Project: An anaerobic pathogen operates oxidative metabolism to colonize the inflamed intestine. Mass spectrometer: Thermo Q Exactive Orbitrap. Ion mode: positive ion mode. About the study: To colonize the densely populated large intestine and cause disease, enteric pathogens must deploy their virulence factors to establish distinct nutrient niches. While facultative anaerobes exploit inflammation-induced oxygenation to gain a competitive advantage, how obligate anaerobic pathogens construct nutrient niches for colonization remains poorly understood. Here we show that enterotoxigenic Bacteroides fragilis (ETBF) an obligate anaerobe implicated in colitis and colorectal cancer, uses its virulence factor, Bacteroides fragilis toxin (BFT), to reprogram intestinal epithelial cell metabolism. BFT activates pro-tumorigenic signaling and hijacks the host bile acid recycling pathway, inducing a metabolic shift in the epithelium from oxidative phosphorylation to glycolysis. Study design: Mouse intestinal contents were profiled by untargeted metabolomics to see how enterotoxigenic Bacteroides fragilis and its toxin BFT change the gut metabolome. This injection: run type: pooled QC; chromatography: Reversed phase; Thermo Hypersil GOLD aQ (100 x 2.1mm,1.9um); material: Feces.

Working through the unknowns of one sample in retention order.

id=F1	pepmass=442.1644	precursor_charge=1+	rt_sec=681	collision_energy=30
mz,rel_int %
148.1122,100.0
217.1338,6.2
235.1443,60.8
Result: Ranked ion formulas (unconfirmed): C19H28N3O7S+, score 0.85. If right, neutral C19H27N3O7S, [M+H]+. If C19H28N3O7S+: main product ions: 235.1443 C13H19N2O2+, 217.1338 C13H17N2O+, 148.1122 C10H14N+.

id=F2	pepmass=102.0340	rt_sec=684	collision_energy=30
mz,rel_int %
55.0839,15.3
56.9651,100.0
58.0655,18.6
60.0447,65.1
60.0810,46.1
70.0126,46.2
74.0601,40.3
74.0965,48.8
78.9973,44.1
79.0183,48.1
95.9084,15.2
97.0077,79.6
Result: Unassigned. The spectrum may be mixed.

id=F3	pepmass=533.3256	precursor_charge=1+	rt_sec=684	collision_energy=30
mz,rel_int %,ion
58.0190,5.5,
70.0652,10.4,C4H8N+
84.0815,8.6,C5H10N+
86.0969,12.7,C5H12N+
120.8331,6.1,
126.0220,38.3,C2H8NO3S+
138.0610,6.3,
184.8539,5.8,
187.1458,6.7,
208.0638,8.3,C7H14NO4S+
213.1622,7.8,
228.1844,6.7,
319.2425,10.9,
337.2547,18.0,
462.2656,57.4,
479.2606,8.8,
480.2788,100.0,C26H42NO5S+ (2 H2O + NH3 lost)
Result: Tentatively taurohyocholic acid, CC(CCC(=O)NCCS(=O)(=O)O)C1CCC2C3C(O)C(O)C4CC(O)CCC4(C)C3CCC12C or a related isomer (C26H45NO7S, [M+NH4]+). Class: Steroids and steroid derivatives.
Structure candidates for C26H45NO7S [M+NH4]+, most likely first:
taurohyocholic acid, CC(CCC(=O)NCCS(=O)(=O)O)C1CCC2C3C(O)C(O)C4CC(O)CCC4(C)C3CCC12C 0.14
CC(CCC(=O)NCCS(=O)(=O)O)C1CCC2C3(O)CCC4CC(O)CCC4(C)C3CC(O)C12C 0.09
not listed 0.77

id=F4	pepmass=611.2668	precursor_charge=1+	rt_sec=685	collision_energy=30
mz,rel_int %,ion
52.0263,8.1,
68.0583,8.3,
69.0321,7.2,
70.0652,19.4,C4H8N+
72.0807,15.4,C4H10N+
73.8951,7.4,
84.0813,10.9,C5H10N+
86.0969,35.8,C5H12N+
90.9671,7.8,C2H3S2+
126.0216,26.9,C2H8NO3S+
208.0651,17.7,
227.1432,10.9,C16H19O+
253.1586,12.3,
317.2265,13.5,
320.2075,8.9,
335.2371,56.0,
338.1411,8.8,
353.2454,9.1,
359.9496,8.7,
460.2510,41.4,
478.2630,100.0,
496.2726,26.1,
514.2830,65.1,C26H44NO7S+ (H3NO3S lost)
531.3069,21.9,
Result: Ion C26H47N2O10S2+, likely [M+NH4]+ of C26H43NO10S2; structure open.
Structure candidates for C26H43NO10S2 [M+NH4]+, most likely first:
CC(CCC(=O)NCCS(=O)(=O)O)C1CCC2C3C(=O)CC4CC(OS(=O)(=O)O)CCC4(C)C3CC(O)C12C (in silico) 0.11
CC(CCC(=O)NCCS(=O)(=O)O)C1CCC2C3C(O)CC4CC(=O)CCC4(C)C3CC(OS(=O)(=O)O)C12C (in silico) 0.03
not listed 0.86

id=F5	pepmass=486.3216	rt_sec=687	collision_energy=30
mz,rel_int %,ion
86.0969,4.2,C5H12N+
145.0284,9.7,C9H5O2+
177.0548,63.8,C10H9O3+
197.0816,4.8,C10H13O4+
265.1549,24.9,
291.1323,3.7,
370.2748,4.5,C24H36NO2+
388.2846,87.8,C24H38NO3+ (C5H6O2 lost)
406.2952,7.5,C24H40NO4+ (C5H4O lost)
441.2033,26.7,
486.3220,100.0,C29H44NO5+ (precursor)
Result: Best ion formula, uncertain: C29H44NO5+. A better scan would help confirm this. The spectrum may be mixed.

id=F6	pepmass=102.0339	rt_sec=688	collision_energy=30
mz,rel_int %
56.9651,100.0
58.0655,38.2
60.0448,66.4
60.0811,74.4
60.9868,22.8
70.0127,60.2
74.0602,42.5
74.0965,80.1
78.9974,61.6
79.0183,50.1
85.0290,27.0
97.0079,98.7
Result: Unassigned. The spectrum may be mixed.

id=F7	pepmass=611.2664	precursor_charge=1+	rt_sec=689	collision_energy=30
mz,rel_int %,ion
70.0653,7.1,C4H8N+
86.0970,11.1,C5H12N+
126.0217,22.4,C2H8NO3S+
197.1321,5.1,C15H17+
199.1480,4.5,C15H19+
208.0643,24.1,C7H14NO4S+
209.1319,4.0,
209.9138,6.7,
211.1490,4.4,C16H19+
225.1635,7.7,C17H21+
227.1437,10.1,C16H19O+
235.1482,6.8,
253.1589,9.8,
317.2263,13.7,
335.2370,60.0,
352.1574,4.2,C18H26NO4S+
353.2473,8.2,
460.2525,67.2,
478.2632,100.0,
496.2721,48.8,
514.2829,61.4,C26H44NO7S+ (H3NO3S lost)
531.3107,9.0,C26H47N2O7S+ (SO3 lost)
Result: Ion C26H47N2O10S2+, likely [M+NH4]+ of C26H43NO10S2; structure open.
Structure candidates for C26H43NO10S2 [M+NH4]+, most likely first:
CC(CCC(=O)NCCS(=O)(=O)O)C1CCC2C3C(=O)CC4CC(OS(=O)(=O)O)CCC4(C)C3CC(O)C12C (in silico) 0.11
CC(CCC(=O)NCCS(=O)(=O)O)C1CCC2C3C(O)CC4CC(=O)CCC4(C)C3CC(OS(=O)(=O)O)C12C (in silico) 0.03
not listed 0.86

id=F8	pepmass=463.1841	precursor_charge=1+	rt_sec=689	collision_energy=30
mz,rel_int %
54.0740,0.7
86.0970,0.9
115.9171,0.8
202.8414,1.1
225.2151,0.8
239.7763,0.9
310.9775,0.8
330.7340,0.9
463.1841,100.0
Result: Ion formula C24H28N2NaO6+; adduct and structure open. This ion alone may not settle the call.

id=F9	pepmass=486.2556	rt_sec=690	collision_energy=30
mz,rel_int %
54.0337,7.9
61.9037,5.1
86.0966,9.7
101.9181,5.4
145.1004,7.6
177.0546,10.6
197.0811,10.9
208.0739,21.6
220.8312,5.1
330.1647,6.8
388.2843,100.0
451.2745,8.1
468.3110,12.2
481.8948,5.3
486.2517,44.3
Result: Low-mass fragments fit 86.0966 C5H12N+, 54.0337 C3H4N+. The spectrum may be mixed.

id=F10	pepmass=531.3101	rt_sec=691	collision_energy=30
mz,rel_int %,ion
70.0652,5.1,C4H8N+
86.0967,6.3,C5H12N+
126.0221,21.0,C2H8NO3S+
197.1328,4.6,C15H17+
208.0640,14.8,C7H14NO4S+
227.1432,6.8,C16H19O+
235.1486,4.7,
253.1588,6.2,
317.2260,7.7,
335.2371,38.1,
353.2477,4.8,
460.2524,55.3,C26H38NO4S+ (H9NO3 lost)
478.2625,100.0,C26H40NO5S+ (2 H2O + NH3 lost)
496.2724,22.0,C26H42NO6S+ (H2O + NH3 lost)
514.2834,13.1,C26H44NO7S+ (NH3 lost)
Result: Ion C26H47N2O7S+, likely [M+NH4]+ of C26H43NO7S; structure open. Class: Steroids and steroid derivatives.
Structure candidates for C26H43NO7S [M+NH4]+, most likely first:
7-oxo-taurodeoxycholate, CC(CCC(=O)NCCS(=O)(=O)O)C1CCC2C3C(=O)CC4CC(O)CCC4(C)C3CC(O)C12C 0.30
not listed 0.70

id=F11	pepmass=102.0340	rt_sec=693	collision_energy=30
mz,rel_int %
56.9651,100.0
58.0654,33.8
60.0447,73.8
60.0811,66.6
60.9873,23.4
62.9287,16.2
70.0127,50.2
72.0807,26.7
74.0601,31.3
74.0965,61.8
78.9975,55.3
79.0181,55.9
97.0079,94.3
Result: Not annotated. The spectrum may be mixed.

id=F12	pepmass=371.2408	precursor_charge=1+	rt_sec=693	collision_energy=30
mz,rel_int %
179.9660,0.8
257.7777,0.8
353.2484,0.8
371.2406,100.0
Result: Ion formula C18H36NaO6+; adduct and structure open. This ion alone may not settle the call.

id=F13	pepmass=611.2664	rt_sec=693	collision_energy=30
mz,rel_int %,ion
70.0653,29.8,C4H8N+
72.0806,10.1,C4H10N+
84.0809,8.0,C5H10N+
86.0969,26.8,C5H12N+
120.0811,11.7,C8H10N+
126.0223,25.1,C2H8NO3S+
187.1087,13.7,C8H15N2O3+
207.8834,7.1,
208.0643,22.5,C7H14NO4S+
227.1423,12.7,C16H19O+
297.3565,7.8,
312.1540,39.4,
317.2260,18.5,
335.2374,60.9,
369.7617,7.7,
403.4652,9.9,
460.2500,60.8,C23H40O7S+•
478.2628,100.0,
496.2729,39.7,
498.2307,20.7,
514.2828,71.8,C26H44NO7S+ (H3NO3S lost)
531.3104,12.7,C26H47N2O7S+ (SO3 lost)
Result: Ion C26H47N2O10S2+, likely [M+NH4]+ of C26H43NO10S2; structure open.
Structure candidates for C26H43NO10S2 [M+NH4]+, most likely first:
CC(CCC(=O)NCCS(=O)(=O)O)C1CCC2C3C(=O)CC4CC(OS(=O)(=O)O)CCC4(C)C3CC(O)C12C (in silico) 0.11
CC(CCC(=O)NCCS(=O)(=O)O)C1CCC2C3C(O)CC4CC(=O)CCC4(C)C3CC(OS(=O)(=O)O)C12C (in silico) 0.03
not listed 0.86

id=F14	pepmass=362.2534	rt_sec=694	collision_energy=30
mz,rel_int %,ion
84.0813,24.8,C5H10N+
93.0702,22.1,C7H9+
135.1166,26.0,C10H15+
194.1228,22.0,
195.1382,39.4,C12H19O2+
251.1628,33.3,
291.1967,77.0,C18H27O3+ (H9NO3 lost)
309.2049,100.0,
Result: Best ion formula, uncertain: C18H36NO6+.

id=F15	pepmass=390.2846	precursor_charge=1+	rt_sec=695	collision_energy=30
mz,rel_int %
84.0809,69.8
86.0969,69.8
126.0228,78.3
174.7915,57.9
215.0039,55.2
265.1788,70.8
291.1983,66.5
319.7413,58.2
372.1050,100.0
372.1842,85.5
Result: Best ion formula, uncertain: C20H40NO6+. This ion alone may not settle the call.

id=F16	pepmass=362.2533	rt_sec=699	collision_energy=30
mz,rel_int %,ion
67.0540,26.4,C5H7+
69.0699,30.6,C5H9+
70.0645,27.2,
81.0704,39.0,C6H9+
90.9131,22.7,
95.0857,24.2,C7H11+
109.0654,21.5,C7H9O+
137.0955,25.1,C9H13O+
145.1031,28.3,
149.0955,27.8,C10H13O+
173.1164,25.4,
189.1272,24.6,C13H17O+
211.1328,29.8,
229.8219,23.3,
251.1646,25.7,C15H23O3+
273.1873,32.0,
291.1945,76.6,
297.1118,38.3,
309.2060,100.0,C18H29O4+ (2 H2O + NH3 lost)
Result: Ion formula C18H36NO6+; adduct and structure open. A better scan would help confirm this.

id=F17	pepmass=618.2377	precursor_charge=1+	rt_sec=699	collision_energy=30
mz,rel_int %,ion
148.0040,86.5,
337.2531,5.8,
359.2343,9.1,
377.2451,5.6,
395.2559,45.6,
413.2670,4.8,C24H38NaO4+
484.2490,23.5,C25H40O7S+•
502.2600,37.6,C25H42O8S+•
520.2707,100.0,C26H43NNaO6S+ (H2O4S lost)
538.2811,25.4,C26H45NNaO7S+ (SO3 lost)
Result: Tentatively 3-Sulfocholyltaurine, CC(CCC(=O)NCCS(=O)(=O)O)C1CCC2C3C(O)CC4CC(OS(=O)(=O)O)CCC4(C)C3CC(O)C12C or a related isomer (C26H45NO10S2, [M+Na]+). Class: Steroids and steroid derivatives.
Structure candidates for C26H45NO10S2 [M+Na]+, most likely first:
3-Sulfocholyltaurine, CC(CCC(=O)NCCS(=O)(=O)O)C1CCC2C3C(O)CC4CC(OS(=O)(=O)O)CCC4(C)C3CC(O)C12C 0.14
CC(CCC(=O)NCCS(=O)(=O)O)C1CCC2C3C(OS(=O)(=O)O)CC4CC(O)CCC4(C)C3CC(O)C12C 0.09
CC(CCC(=O)NCCS(=O)(=O)O)C1CCC2C3C(OS(=O)(=O)O)C(O)C4CC(O)CCC4(C)C3CCC12C 0.07
not listed 0.70

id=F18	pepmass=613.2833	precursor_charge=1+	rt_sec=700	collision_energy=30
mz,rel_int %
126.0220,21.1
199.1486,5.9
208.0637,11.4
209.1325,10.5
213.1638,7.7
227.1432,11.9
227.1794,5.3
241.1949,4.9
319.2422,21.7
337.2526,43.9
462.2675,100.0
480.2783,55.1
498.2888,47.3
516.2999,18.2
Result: Ion formula C26H49N2O10S2+; adduct and structure open.

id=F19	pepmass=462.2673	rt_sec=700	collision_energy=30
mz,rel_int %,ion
81.0704,2.3,C6H9+
95.0858,2.6,C7H11+
105.0700,2.4,C8H9+
107.0856,3.3,C8H11+
119.0855,2.4,C9H11+
121.1011,2.2,C9H13+
126.0219,27.4,C2H8NO3S+
133.1012,2.7,C10H13+
145.1012,3.5,C11H13+
147.1169,2.8,C11H15+
157.1012,2.7,C12H13+
159.1169,5.3,C12H15+
161.1324,2.2,C12H17+
171.1168,2.4,C13H15+
185.1324,3.4,C14H17+
199.1481,6.5,C15H19+
208.0639,9.1,C7H14NO4S+
209.1326,7.4,C16H17+
211.1482,2.7,C16H19+
213.1637,6.7,C16H21+
225.1639,3.0,C17H21+
227.1433,7.4,C16H19O+
227.1799,5.7,C17H23+
241.1953,3.9,C18H25+
295.2427,3.2,C22H31+
319.2419,15.6,C24H31+
337.2523,40.7,C24H33O+
462.2668,100.0,C26H40NO4S+ (precursor)
Result: Best ion formula, uncertain: C26H40NO4S+. Possibly formed in the source.
